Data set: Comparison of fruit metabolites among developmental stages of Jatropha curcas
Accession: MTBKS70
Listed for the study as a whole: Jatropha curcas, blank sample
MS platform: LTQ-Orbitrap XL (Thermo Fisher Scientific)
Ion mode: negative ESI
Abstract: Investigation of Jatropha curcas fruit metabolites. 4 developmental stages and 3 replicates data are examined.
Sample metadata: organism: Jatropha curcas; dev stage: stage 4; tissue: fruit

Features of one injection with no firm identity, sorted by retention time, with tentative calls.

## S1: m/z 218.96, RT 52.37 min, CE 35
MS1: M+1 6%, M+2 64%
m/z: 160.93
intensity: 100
Ion formula probably C8H5Cl2O3-. A better scan would help confirm this.

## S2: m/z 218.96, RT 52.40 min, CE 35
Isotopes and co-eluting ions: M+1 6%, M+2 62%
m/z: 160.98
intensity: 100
Ion formula probably C8H5Cl2O3-.

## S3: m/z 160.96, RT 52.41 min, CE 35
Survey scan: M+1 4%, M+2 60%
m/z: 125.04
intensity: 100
Ion formula probably C6H3Cl2O-. Possibly formed in the source.

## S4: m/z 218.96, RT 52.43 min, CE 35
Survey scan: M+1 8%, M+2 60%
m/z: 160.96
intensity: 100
Tentatively 2,4-Dichlorophenoxyacetic acid, O=C(O)COc1ccc(Cl)cc1Cl or a related isomer (C8H6Cl2O3, [M-H]-).
Chance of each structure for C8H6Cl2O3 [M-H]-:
- 0.28 2,4-Dichlorophenoxyacetic acid, O=C(O)COc1ccc(Cl)cc1Cl
- 0.72 not listed

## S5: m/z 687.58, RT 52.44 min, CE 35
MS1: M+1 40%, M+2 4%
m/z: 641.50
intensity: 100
Reads as inorganic or metal-containing ion. A better scan would help confirm this.

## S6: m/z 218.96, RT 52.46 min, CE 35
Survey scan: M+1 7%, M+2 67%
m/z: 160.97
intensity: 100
Ion formula probably C8H5Cl2O3-.

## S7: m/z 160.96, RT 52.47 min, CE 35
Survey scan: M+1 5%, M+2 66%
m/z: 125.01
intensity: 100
Ion formula probably C6H3Cl2O-. Possibly formed in the source.

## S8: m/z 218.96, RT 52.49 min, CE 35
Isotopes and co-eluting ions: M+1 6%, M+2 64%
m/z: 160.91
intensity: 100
Ion formula probably C8H5Cl2O3-. A better scan would help confirm this.

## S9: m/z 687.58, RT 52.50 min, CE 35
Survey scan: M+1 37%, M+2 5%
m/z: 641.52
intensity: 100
Reads as inorganic or metal-containing ion. A better scan would help confirm this.

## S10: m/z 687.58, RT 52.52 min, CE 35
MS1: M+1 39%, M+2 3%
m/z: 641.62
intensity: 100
Reads as inorganic or metal-containing ion. A better scan would help confirm this.

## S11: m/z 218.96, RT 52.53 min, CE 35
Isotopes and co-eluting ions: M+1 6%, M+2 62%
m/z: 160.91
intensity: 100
Ion formula probably C8H5Cl2O3-.

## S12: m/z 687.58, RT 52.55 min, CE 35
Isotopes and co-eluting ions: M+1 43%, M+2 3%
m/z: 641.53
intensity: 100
Reads as inorganic or metal-containing ion. A better scan would help confirm this.

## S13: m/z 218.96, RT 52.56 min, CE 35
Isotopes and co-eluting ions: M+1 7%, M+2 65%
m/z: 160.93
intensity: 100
Composition C8H5Cl2O3-; not identified further. A better scan would help confirm this.

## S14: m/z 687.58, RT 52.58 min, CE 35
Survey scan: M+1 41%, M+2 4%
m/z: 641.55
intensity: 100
Reads as inorganic or metal-containing ion. A better scan would help confirm this.

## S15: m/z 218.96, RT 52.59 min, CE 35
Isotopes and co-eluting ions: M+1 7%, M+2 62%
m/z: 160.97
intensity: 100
Ion formula probably C8H5Cl2O3-.

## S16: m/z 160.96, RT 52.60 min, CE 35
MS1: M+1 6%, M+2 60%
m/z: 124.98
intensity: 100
Composition C6H3Cl2O-; not identified further. Possibly formed in the source.

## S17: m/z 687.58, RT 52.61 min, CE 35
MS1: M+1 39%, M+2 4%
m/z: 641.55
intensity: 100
Reads as inorganic or metal-containing ion. A better scan would help confirm this.

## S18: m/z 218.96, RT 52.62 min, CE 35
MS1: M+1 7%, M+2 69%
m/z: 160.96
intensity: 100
Tentatively 2,4-Dichlorophenoxyacetic acid, O=C(O)COc1ccc(Cl)cc1Cl (C8H6Cl2O3, [M-H]-).

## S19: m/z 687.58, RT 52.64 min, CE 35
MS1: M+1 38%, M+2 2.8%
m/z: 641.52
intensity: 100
Reads as inorganic or metal-containing ion. A better scan would help confirm this.
